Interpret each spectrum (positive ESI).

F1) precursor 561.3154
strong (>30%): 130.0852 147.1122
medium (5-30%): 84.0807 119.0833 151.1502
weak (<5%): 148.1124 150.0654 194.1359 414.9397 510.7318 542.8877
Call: Small ions: 147.1122 C6H15N2O2+, 84.0807 C5H10N+. Often a marker: 84.0807 (lysine or pipecolate immonium); isomers are possible. Observed at 2848 s.

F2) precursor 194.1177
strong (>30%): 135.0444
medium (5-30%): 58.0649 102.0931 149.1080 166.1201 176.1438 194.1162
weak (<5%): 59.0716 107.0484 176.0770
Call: Ion formula probably C11H16NO2+. This spectrum alone may not be enough to confirm it. Observed at 2947 s.
Assigned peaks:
- 194.1162: C11H16NO2+ precursor
- 135.0444: C8H7O2+ (loss of C3H9N)
- 107.0484: C7H7O+ (loss of C4H9NO)
- 58.0649: C3H8N+

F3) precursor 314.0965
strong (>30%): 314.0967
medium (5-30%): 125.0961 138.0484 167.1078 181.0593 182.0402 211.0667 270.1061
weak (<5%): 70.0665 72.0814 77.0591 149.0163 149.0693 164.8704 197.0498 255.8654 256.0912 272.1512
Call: Mass differences fit CO2 to 270.1061. Small ions: 77.0591 C3H9O2+. Observed at 2984 s.

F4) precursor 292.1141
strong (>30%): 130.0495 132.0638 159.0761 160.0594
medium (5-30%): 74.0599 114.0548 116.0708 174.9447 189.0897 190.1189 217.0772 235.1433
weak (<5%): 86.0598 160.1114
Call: [M+H]+ of C10H17N3O7; best candidate, uncertain: NC(=O)CN(CCN(CC(=O)O)CC(=O)O)CC(=O)O. Class: Carboxylic acids and derivatives. Observed at 2994 s.
Ranked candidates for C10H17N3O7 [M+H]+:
- 0.64 NC(=O)CN(CCN(CC(=O)O)CC(=O)O)CC(=O)O
- 0.36 none of these
Assigned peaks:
- 190.1189: C7H16N3O3+
- 160.0594: C6H10NO4+
- 159.0761: C6H11N2O3+
- 130.0495: C5H8NO3+
- 116.0708: C5H10NO2+
- 114.0548: C5H8NO2+
- 74.0599: C3H8NO+

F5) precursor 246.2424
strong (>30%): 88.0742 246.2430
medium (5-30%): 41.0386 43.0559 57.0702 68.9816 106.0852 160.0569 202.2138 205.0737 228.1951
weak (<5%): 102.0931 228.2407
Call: Composition C14H32NO2+; not identified further. Observed at 3004 s.

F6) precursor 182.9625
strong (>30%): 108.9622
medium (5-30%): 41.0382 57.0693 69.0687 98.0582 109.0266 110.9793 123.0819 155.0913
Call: Reads as inorganic or metal-containing ion. This scan alone may not settle the call. Observed at 3025 s.

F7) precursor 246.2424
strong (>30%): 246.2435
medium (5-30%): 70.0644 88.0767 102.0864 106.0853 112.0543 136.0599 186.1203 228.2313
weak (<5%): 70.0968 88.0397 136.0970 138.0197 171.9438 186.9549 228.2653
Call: Ion formula probably C14H32NO2+. This spectrum alone may not be enough to confirm it. Observed at 3045 s.

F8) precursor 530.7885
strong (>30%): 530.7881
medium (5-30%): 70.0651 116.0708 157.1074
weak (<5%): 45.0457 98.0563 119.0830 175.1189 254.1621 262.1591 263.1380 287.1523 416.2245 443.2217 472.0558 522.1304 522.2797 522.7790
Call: Small ions: 116.0708 C5H10NO2+, 70.0651 C4H8N+. Often a marker: 70.0651 (proline immonium); isomers are possible. Observed at 3063 s.

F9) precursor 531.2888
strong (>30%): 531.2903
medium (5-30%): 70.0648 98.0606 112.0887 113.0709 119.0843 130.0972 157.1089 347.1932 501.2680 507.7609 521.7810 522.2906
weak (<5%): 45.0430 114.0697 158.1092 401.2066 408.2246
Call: Small ions: 130.0972 C5H12N3O+, 113.0709 C5H9N2O+, 70.0648 C4H8N+. Often a marker: 70.0648 (proline immonium); isomers are possible. Observed at 3063 s.

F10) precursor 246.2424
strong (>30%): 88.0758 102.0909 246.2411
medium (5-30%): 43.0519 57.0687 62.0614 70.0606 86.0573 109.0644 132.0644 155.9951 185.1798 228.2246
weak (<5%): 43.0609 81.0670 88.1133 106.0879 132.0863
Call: Composition C14H32NO2+; not identified further. Observed at 3120 s.

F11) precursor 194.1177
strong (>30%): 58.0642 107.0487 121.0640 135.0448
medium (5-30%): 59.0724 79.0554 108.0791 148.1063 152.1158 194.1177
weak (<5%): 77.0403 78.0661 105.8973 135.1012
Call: Ion formula probably C11H16NO2+. This spectrum alone may not be enough to confirm it. Observed at 3129 s.
Assigned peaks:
- 194.1177: C11H16NO2+ precursor
- 135.0448: C8H7O2+ (loss of C3H9N)
- 121.0640: C8H9O+ (loss of C3H7NO)
- 107.0487: C7H7O+ (loss of C4H9NO)
- 58.0642: C3H8N+

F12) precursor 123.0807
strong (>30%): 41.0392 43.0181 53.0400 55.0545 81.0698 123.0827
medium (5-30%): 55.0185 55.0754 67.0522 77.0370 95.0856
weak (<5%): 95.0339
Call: Mass differences fit CO to 95.0856, C2H2O to 81.0698, C5H8 to 55.0185. Small ions: 95.0856 C7H11+, 81.0698 C6H9+, 55.0545 C4H7+, 43.0181 C2H3O+. Observed at 3187 s.

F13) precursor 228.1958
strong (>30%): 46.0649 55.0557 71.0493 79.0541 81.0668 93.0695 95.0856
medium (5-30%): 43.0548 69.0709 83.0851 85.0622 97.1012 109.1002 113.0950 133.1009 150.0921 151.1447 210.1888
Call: C13H26NO2+; most likely C13H25NO2 as [M+H]+. No structure assigned. Observed at 3191 s.
Assigned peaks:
- 133.1009: C10H13+ (loss of C3H13NO2)
- 113.0950: C7H13O+
- 109.1002: C8H13+
- 97.1012: C7H13+
- 95.0856: C7H11+
- 93.0695: C7H9+
- 83.0851: C6H11+
- 79.0541: C6H7+
- 71.0493: C4H7O+
- 46.0649: C2H8N+
- 43.0548: C3H7+

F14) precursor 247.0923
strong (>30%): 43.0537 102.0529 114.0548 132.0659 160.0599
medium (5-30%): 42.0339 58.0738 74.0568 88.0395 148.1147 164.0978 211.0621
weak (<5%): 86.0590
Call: C9H15N2O6+; most likely C9H14N2O6 as [M+H]+. No structure assigned. Class: Carboxylic acids and derivatives. Observed at 3195 s.
Ranked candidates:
- 0.17 O=C(O)CN(CO)CCN(CC(=O)O)CC(=O)O as [M+H-H2O]+
- 0.11 O=C(O)CN(CCN1COC(=O)C1)CC(=O)O as [M+H]+ (in silico)
- 0.04 C=[N+](CCN(CC(=O)O)CC(=O)O)CC(=O)O as [M]+
- 0.68 none of these
Assigned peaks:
- 160.0599: C6H10NO4+ (loss of C3H5NO2)
- 132.0659: C5H10NO3+
- 114.0548: C5H8NO2+
- 88.0395: C3H6NO2+
- 86.0590: C4H8NO+
- 43.0537: C3H7+
- 42.0339: C2H4N+

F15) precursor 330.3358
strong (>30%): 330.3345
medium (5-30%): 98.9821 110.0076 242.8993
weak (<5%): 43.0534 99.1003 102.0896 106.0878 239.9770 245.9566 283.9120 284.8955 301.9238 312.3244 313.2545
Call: Ion formula probably C20H44NO2+. Observed at 3227 s.

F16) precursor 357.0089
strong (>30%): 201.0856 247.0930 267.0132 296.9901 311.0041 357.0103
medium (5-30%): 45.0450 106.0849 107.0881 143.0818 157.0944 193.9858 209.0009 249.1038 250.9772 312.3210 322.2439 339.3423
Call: Mass differences fit CH2O2 to 311.0041. Small ions: 143.0818 C6H11N2O2+. Observed at 3229 s.

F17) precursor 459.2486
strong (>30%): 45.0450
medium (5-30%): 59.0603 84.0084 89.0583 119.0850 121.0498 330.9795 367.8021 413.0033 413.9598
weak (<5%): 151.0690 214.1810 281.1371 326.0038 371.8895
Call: Candidate ion formulas, none certain: C25H35N2O6+, score 0.45. Small ions: 119.0850 C9H11+, 84.0084 C3H2NO2+, 59.0603 C2H7N2+. Observed at 3240 s.

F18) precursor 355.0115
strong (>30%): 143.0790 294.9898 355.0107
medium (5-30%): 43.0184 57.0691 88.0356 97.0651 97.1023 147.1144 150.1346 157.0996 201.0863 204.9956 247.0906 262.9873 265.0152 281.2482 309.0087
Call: Mass differences fit C2H4O2 to 294.9898. Small ions: 97.0651 C6H9O+, 43.0184 C2H3O+. Observed at 3262 s.

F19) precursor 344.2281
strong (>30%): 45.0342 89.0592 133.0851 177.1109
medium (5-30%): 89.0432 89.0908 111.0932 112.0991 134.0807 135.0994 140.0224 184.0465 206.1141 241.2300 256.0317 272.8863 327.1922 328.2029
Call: [M+NH4]+ of C14H30O8; a weak lead is heptaethylene glycol, OCCOCCOCCOCCOCCOCCOCCO or something close to it. Observed at 3274 s.
Ranked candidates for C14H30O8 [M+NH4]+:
- 0.47 heptaethylene glycol, OCCOCCOCCOCCOCCOCCOCCO
- 0.53 none of these
Assigned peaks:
- 177.1109: C8H17O4+
- 133.0851: C6H13O3+
- 89.0592: C4H9O2+
- 45.0342: C2H5O+

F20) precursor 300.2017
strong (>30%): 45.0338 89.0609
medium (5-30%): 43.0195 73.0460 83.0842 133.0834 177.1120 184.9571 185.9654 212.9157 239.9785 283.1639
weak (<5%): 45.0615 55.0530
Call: Ion formula probably C12H30NO7+. This ion alone may not settle the call. Observed at 3292 s.

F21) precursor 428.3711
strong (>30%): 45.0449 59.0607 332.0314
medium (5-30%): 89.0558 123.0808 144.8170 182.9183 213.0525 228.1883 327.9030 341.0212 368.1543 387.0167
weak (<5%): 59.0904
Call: Small ions: 123.0808 C8H11O+, 59.0607 C2H7N2+. Observed at 3305 s.

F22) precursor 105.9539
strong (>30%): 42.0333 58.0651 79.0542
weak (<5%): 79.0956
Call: Unknown. Observed at 3321 s.

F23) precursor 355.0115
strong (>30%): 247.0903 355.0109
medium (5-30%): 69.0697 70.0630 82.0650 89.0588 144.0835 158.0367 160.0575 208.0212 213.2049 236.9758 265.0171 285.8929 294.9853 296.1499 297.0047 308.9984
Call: Small ions: 82.0650 C5H8N+, 69.0697 C5H9+. Observed at 3344 s.

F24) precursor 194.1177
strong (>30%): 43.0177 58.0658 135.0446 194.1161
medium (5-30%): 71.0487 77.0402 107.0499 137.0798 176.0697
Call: [M]+ of C11H16NO2; best candidate, uncertain: (4-carboxyphenyl)methyl-trimethylazanium, C[N+](C)(C)Cc1ccc(C(=O)O)cc1. Observed at 3368 s.
Ranked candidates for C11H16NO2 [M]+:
- 0.54 (4-carboxyphenyl)methyl-trimethylazanium, C[N+](C)(C)Cc1ccc(C(=O)O)cc1
- 0.06 (3-carboxyphenyl)methyl-trimethylazanium, C[N+](C)(C)Cc1cccc(C(=O)O)c1
- 0.40 none of these
Assigned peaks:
- 194.1161: C11H16NO2+ precursor
- 135.0446: C8H7O2+ (loss of C3H9N)
- 107.0499: C7H7O+ (loss of C4H9NO)
- 71.0487: C4H7O+
- 58.0658: C3H8N+
- 43.0177: C2H3O+

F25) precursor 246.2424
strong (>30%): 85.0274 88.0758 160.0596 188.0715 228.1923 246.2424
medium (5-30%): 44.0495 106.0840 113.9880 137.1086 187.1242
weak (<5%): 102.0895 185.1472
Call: Composition C14H32NO2+; not identified further. Observed at 3426 s.

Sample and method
Source: Homo sapiens
Instrument: 6545 Q-TOF LC/MS
Sample metadata: dose: 10 uL injection
Project: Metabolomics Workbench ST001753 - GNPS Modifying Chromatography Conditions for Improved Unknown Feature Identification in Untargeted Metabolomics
